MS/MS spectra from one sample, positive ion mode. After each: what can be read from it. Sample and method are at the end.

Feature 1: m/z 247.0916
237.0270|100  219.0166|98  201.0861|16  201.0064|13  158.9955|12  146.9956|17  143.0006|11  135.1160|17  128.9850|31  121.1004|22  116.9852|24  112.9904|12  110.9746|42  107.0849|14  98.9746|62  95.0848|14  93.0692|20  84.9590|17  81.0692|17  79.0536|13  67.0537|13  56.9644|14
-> Ion formula probably C9H15N2O6+. This scan alone may not settle the call. Some main peaks are unassigned, so the spectrum may be mixed. tR 1.4 min.

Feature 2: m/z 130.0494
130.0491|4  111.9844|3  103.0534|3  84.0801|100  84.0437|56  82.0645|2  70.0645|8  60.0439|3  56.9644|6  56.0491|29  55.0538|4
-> Ion C5H8NO3+, likely [M+H]+ of C5H7NO3; structure open. Some main peaks are unassigned, so the spectrum may be mixed. tR 1.4 min.

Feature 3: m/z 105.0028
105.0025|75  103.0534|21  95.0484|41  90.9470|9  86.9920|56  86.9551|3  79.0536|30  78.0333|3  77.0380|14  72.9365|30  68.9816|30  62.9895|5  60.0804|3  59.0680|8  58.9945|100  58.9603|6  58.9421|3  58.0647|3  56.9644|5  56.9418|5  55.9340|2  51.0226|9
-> Neutral losses: H2O to 86.9920, 2 H2O to 68.9816. tR 1.5 min.

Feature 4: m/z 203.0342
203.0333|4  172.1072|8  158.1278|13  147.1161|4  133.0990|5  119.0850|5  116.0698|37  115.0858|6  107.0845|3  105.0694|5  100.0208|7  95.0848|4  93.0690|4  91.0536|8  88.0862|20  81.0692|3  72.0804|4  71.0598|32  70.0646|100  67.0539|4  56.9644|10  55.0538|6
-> Fragments with one fitting formula: 71.0598 C3H7N2+, 70.0646 C4H8N+. Often a marker: 70.0646 (proline immonium); isomers are possible. tR 1.5 min.

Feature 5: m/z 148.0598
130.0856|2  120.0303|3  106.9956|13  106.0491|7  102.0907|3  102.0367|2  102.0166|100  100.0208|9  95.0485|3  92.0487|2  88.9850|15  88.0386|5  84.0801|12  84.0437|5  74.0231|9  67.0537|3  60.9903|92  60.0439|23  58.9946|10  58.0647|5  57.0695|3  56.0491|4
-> Ion C5H10NO4+, likely [M+H]+ of C5H9NO4; structure open. Some main peaks are unassigned, so the spectrum may be mixed. tR 1.5 min.

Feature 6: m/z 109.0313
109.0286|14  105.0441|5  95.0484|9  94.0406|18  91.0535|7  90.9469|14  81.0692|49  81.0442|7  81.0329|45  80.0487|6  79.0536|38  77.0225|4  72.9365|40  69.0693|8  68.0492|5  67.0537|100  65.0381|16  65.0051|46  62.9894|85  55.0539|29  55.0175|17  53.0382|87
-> Neutral losses: C2H6O to 62.9894. tR 1.5 min.

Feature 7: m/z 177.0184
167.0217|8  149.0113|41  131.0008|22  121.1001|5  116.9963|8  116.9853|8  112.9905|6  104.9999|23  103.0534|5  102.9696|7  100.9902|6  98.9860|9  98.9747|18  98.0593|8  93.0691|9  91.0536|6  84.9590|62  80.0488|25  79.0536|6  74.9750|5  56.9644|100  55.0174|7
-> Probably not a sample metabolite as such: calcium adduct ion, CaC4H8N3ONa+. Confidence 0.84. tR 1.5 min.

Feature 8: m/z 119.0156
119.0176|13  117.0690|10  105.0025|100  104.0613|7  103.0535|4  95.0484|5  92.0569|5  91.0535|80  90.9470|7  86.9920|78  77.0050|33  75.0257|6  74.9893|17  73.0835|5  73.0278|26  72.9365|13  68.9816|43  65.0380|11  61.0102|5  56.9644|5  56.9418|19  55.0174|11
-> Ion formula probably C4H7O2S+. Another ion of the same compound would help confirm this. Some main peaks are unassigned, so the spectrum may be mixed. tR 1.5 min.

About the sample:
Species: Homo sapiens
Acquired on: Orbitrap Fusion Lumos
Study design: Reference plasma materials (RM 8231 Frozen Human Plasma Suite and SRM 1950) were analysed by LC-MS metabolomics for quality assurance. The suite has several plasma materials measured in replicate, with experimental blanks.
Method: C18 HSS T3, positive mode
Extract: cold ethanol protein precipitation
Material: plasma (NIST SRM 1950)
Study: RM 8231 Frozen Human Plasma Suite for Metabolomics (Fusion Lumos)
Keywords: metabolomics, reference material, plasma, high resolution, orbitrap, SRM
